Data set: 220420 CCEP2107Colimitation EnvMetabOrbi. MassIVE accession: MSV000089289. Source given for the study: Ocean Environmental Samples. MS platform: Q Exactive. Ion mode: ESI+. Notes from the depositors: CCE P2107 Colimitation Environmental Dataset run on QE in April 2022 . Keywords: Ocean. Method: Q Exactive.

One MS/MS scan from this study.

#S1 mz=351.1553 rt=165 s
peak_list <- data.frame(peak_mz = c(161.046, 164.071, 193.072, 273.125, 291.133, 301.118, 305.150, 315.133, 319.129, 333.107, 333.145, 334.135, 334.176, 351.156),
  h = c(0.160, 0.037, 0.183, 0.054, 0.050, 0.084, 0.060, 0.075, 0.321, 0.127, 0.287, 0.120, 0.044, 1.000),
  assignment = c(NA, "C9H10NO2+ (loss of C8H13NO4)", NA, "C15H17N2O3+ (loss of C2H6O3)", NA, "C16H17N2O4+ (loss of CH6O2)", "C16H21N2O4+ (loss of CH2O2)", "C17H19N2O4+ (loss of 2 H2O)", "C16H19N2O5+ (loss of CH4O)", NA, "C17H21N2O5+ (loss of H2O)", NA, NA, "C17H23N2O6+ precursor"))
ID: Ion formula probably C17H23N2O6+. A better scan would help confirm this. Confidence 0.83.
